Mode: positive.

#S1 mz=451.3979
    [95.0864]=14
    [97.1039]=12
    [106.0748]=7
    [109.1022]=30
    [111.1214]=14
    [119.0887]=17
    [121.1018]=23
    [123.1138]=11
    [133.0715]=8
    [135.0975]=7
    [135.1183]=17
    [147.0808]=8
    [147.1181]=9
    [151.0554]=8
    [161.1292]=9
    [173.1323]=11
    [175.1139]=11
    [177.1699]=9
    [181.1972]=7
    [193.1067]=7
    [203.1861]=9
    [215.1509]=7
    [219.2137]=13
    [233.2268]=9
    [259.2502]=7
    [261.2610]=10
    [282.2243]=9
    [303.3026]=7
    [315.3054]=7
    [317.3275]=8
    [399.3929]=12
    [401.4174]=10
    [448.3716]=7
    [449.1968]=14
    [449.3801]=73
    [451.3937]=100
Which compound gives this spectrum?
Fragments with one fitting formula: 173.1323 C13H17+, 121.1018 C9H13+, 109.1022 C8H13+, 95.0864 C7H11+. No formula scored well. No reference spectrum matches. Eluted at 9.6 min.

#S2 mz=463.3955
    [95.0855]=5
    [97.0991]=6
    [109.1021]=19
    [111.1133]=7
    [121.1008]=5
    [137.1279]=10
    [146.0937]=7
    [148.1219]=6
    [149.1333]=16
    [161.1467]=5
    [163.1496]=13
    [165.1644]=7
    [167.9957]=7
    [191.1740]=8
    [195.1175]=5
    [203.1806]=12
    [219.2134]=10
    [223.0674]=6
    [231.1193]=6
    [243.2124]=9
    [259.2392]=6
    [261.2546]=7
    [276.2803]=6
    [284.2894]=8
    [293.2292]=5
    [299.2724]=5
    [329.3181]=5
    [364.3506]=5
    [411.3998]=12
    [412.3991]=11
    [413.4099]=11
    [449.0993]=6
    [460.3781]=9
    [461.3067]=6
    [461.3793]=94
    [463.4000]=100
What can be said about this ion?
Fragments with one fitting formula: 165.1644 C12H21+, 149.1333 C11H17+, 121.1008 C9H13+, 109.1021 C8H13+, 95.0855 C7H11+. No formula scored well. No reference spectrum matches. Eluted at 9.6 min.

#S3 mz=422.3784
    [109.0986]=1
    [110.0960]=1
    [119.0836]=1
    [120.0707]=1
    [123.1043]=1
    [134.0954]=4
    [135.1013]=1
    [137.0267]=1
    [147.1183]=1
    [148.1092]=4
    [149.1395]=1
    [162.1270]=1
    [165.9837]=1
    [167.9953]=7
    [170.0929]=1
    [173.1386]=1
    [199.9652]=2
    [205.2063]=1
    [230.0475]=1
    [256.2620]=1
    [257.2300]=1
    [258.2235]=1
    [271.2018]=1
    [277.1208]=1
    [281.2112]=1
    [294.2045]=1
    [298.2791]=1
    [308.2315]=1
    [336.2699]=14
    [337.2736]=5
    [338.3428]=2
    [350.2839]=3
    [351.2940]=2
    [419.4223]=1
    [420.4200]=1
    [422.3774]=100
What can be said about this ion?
Best ion formula, uncertain: C30H48N+. Eluted at 9.6 min.
Peaks:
422.3774: precursor
350.2839: C25H36N+
336.2699: C24H34N+
258.2235: C18H28N+
162.1270: C11H16N+
134.0954: C9H12N+
110.0960: C7H12N+

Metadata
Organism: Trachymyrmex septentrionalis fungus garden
Mass spectrometer: maXis
Material: fungus garden
Latitude and longitude as deposited: 35.88 N, 78.76 W
Method: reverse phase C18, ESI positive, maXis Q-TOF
Extract: dichloromethane-methanol 2:1
Project: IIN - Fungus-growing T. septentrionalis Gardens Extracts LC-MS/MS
